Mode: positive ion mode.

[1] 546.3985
104.1068 8
119.0856 8 C9H11+
121.0647 38 C8H9O+
131.0704 3
133.0859 100
147.0805 16 C10H11O+
149.0961 7 C10H13O+
163.1119 5 C11H15O+
165.0911 49 C10H13O2+
177.1122 27
184.0735 25 C9H12O4+•
185.0770 9
186.0777 6
191.1067 5 C12H15O2+
209.1173 23 C12H17O3+
221.1389 4
247.2058 56 C17H27O+
248.2089 5
273.2214 5 C19H29O+
291.2320 89 C19H31O2+
292.2351 9
315.1803 6 C16H27O6+
335.2582 7
359.2065 5 C18H31O7+
403.2327 18 C20H35O8+
529.3744 5 C29H53O8+ (NH3 lost)
Annotation: Tentatively CCCCCCCCCc1ccc(OCCOCCOCCOCCOCCOCCOCCO)cc1 or a related isomer (C29H52O8, [M+NH4]+). It comes off at 6.5 min.
Candidates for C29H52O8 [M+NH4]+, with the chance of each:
- CCCCCCCCCc1ccc(OCCOCCOCCOCCOCCOCCOCCO)cc1 0.21
- CCCCCCC(C)(C)c1ccc(OCCOCCOCCOCCOCCOCCOCCO)cc1 0.17
- not listed 0.62

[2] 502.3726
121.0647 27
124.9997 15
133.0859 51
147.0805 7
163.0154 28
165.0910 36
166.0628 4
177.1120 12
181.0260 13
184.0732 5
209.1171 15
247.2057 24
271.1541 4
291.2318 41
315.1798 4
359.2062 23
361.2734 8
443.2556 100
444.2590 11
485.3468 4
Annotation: Tentative composition C27H52NO7+. It comes off at 6.8 min.

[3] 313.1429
91.0538 100 C7H7+
95.0850 18 C7H11+
97.1008 6 C7H13+
109.1006 16 C8H13+
123.1172 15 C9H15+
149.0231 84 C8H5O3+
163.9696 5
178.8622 5
180.1343 6
197.2167 5
215.1432 9 C15H19O+ (C4H2O3 lost)
239.2376 11
246.0431 6
250.0576 5
250.9798 5
257.2466 31
271.1652 15
300.1501 6
Annotation: Tentatively Benzyl butyl phthalate, CCCCOC(=O)c1ccccc1C(=O)OCc1ccccc1 or a related isomer (C19H20O4, [M+H]+). Class: Benzene and substituted derivatives. It comes off at 5.6 min.
Candidates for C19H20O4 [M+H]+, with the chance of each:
- Benzyl butyl phthalate, CCCCOC(=O)c1ccccc1C(=O)OCc1ccccc1 0.51
- not listed 0.49

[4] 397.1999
95.0488 11 C6H7O+
101.0231 24 C4H5O3+
107.0853 19 C8H11+
111.0438 9 C6H7O2+
113.0595 4 C6H9O2+
119.0854 73 C9H11+
129.0546 11 C6H9O3+
133.0647 44 C9H9O+
133.1010 7 C10H13+
135.0803 100 C9H11O+
145.1011 8 C11H13+
149.0960 12 C10H13O+
157.1010 7 C12H13+
161.0960 8 C11H13O+
171.1165 7 C13H15+
173.0960 4
199.1116 9 C14H15O+
207.1015 67 C12H15O3+
263.1277 11 C15H19O4+
Annotation: Tentative composition C24H29O5+. It comes off at 5.9 min.
Candidates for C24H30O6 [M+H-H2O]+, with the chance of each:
- Dimethyldibenzylidene sorbitol, Cc1ccc(C2OC3COC(c4ccc(C)c(C)c4)OC3C(C(O)CO)O2)cc1C 0.10
- Cc1cc(C)cc(C2OC3COC(c4cc(C)cc(C)c4)OC3C(C(O)CO)O2)c1 0.03
- not listed 0.87

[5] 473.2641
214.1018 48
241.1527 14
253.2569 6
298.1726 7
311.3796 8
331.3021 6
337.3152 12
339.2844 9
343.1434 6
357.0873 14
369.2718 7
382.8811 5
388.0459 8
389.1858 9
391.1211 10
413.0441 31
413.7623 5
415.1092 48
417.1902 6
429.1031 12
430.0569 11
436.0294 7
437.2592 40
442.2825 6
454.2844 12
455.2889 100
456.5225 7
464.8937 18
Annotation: Tentative composition C26H37N2O6+. A better scan would help confirm this. Much of the strong signal is not assigned to this ion. It comes off at 5.4 min.

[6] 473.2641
116.0947 6
119.0856 15 C9H11+
128.9532 14
213.1111 18 C11H17O4+
214.1436 100 C11H20NO3+
301.1385 9 C13H21N2O6+
357.1454 25 C19H21N2O5+
371.1635 14
437.3434 7
455.3454 16
Annotation: Tentative composition C26H37N2O6+. Class: Carboxylic acids and derivatives. A better scan would help confirm this. It comes off at 5.4 min.

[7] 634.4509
121.0647 26 C8H9O+
131.0703 6 C6H11O3+
133.0858 100 C6H13O3+
134.0891 4
135.0804 4
147.0805 18 C10H11O+
149.0961 9 C10H13O+
163.1118 6 C11H15O+
165.0910 30 C10H13O2+
175.0965 3
177.1121 23 C8H17O4+
191.1066 6 C12H15O2+
193.1222 4 C12H17O2+
209.1172 12 C12H17O3+
211.1327 3
221.1391 3
247.2057 67 C17H27O+
248.2088 7
273.2213 7 C19H29O+
289.2525 3
291.2318 92 C19H31O2+
292.2350 12
335.2578 4 C21H35O3+
Annotation: Tentatively Nonoxynol-9, CCCCCCCCCc1ccc(OCCOCCOCCOCCOCCOCCOCCOCCOCCO)cc1 (C33H60O10, [M+NH4]+). Class: Phenol ethers. It comes off at 6.3 min.
Candidates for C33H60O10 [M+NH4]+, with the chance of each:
- Nonoxynol-9, CCCCCCCCCc1ccc(OCCOCCOCCOCCOCCOCCOCCOCCOCCO)cc1 0.53
- CCC(C)CCC(CC)c1ccc(OCCOCCOCCOCCOCCOCCOCCOCCOCCO)cc1 0.07
- CCC(C)CC(C)(CC)c1ccc(OCCOCCOCCOCCOCCOCCOCCOCCOCCO)cc1 0.06
- CCCCCCC(C)(C)c1ccc(OCCOCCOCCOCCOCCOCCOCCOCCOCCO)cc1 0.05
- not listed 0.29

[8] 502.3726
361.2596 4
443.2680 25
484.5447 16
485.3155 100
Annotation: Ion formula C27H52NO7+; adduct and structure open. A better scan would help confirm this. Much of the strong signal is not assigned to this ion. It comes off at 6.8 min.

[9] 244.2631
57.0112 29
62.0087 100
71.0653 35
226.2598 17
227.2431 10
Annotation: Tentative composition C15H34NO+. Much of the strong signal is not assigned to this ion. It comes off at 5.8 min.

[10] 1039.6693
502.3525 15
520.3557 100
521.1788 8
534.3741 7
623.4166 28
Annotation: Tentative composition C52H101N2O14P2+. A better scan would help confirm this. Much of the strong signal is not assigned to this ion. It comes off at 6.8 min.

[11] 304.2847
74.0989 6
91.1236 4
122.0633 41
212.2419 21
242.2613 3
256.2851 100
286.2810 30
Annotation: Tentative composition C17H38NO3+. A better scan would help confirm this. It comes off at 6.1 min.

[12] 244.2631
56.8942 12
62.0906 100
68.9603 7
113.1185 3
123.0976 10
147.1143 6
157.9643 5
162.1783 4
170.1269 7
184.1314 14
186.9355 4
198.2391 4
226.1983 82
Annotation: Tentative composition C15H34NO+. A better scan would help confirm this. Much of the strong signal is not assigned to this ion. It comes off at 6.3 min.

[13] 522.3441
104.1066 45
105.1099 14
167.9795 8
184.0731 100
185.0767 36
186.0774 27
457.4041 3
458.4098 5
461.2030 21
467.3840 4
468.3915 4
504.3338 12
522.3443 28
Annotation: Neutral losses: H2O to 504.3338. By mass alone: 104.1066 C5H14NO+. Commonly read as 104.1066 (choline), though other structures fit. No confident formula. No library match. It comes off at 6.9 min.

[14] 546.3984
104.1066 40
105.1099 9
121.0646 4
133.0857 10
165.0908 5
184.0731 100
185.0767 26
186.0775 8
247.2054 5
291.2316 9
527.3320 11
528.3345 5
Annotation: By mass alone: 133.0857 C6H13O3+, 104.1066 C5H14NO+. Commonly read as 104.1066 (choline), though other structures fit. No confident formula. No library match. It comes off at 6.7 min.

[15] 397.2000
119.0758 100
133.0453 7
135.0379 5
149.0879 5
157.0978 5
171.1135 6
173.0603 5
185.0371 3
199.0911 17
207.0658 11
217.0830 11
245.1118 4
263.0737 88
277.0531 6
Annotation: Tentative composition C24H29O5+. A better scan would help confirm this. Much of the strong signal is not assigned to this ion. It comes off at 5.8 min.

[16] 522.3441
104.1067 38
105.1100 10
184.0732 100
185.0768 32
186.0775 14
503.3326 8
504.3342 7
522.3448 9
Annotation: A weak lead: LPC 18:2, C26H50NO7P, [M+H]+. What was isolated is the M+2 isotope of that ion. It comes off at 6.7 min.

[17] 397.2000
95.0488 4
101.0231 7 C4H5O3+
107.0854 6 C8H11+
111.0439 4 C6H7O2+
119.0854 100 C9H11+
129.0546 3
133.0647 14 C9H9O+
135.0803 30 C9H11O+
149.0960 3
171.1168 4
199.1117 5 C14H15O+
207.1015 20 C12H15O3+
263.1277 4 C15H19O4+
Annotation: Likely formula C24H28O5 ([M+H]+, ion C24H29O5+). It comes off at 5.7 min.

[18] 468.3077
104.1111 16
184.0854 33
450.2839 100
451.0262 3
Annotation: Tentative composition C22H47NO7P+. Much of the strong signal is not assigned to this ion. It comes off at 6.1 min.

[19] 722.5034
121.0646 13 C8H9O+
131.0702 10 C6H11O3+
133.0857 100 C6H13O3+
147.0804 12 C10H11O+
149.0960 7 C10H13O+
163.1116 4 C11H15O+
165.0909 18 C10H13O2+
167.1065 3
175.0964 8 C8H15O4+
177.1119 30 C8H17O4+
191.1065 7 C12H15O2+
193.1219 5 C12H17O2+
209.1170 8 C12H17O3+
211.1326 4
221.1380 5 C10H21O5+
235.1326 3
247.2055 47 C17H27O+
273.2211 10 C19H29O+
289.2527 5 C20H33O+
291.2316 84 C19H31O2+
317.2464 4
335.2577 8 C21H35O3+
705.4776 4
722.5042 3 precursor
Annotation: Tentatively CCCCCCCCCc1ccc(OCCOCCOCCOCCOCCOCCOCCOCCOCCOCCOCCO)cc1 or a related isomer (C37H68O12, [M+NH4]+). Class: Phenol ethers. It comes off at 6.3 min.
Candidates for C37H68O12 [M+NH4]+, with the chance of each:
- CCCCCCCCCc1ccc(OCCOCCOCCOCCOCCOCCOCCOCCOCCOCCOCCO)cc1 0.39
- CCCCCCC(C)(C)c1ccc(OCCOCCOCCOCCOCCOCCOCCOCCOCCOCCOCCO)cc1 0.05
- CCC(C)CCC(CC)c1ccc(OCCOCCOCCOCCOCCOCCOCCOCCOCCOCCOCCO)cc1 0.05
- CCCCCC(C)(CC)c1ccc(OCCOCCOCCOCCOCCOCCOCCOCCOCCOCCOCCO)cc1 0.04
- not listed 0.47

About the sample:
Organism: Homo sapiens
Extract: modified Folch chloroform/methanol
Material: plasma
Method: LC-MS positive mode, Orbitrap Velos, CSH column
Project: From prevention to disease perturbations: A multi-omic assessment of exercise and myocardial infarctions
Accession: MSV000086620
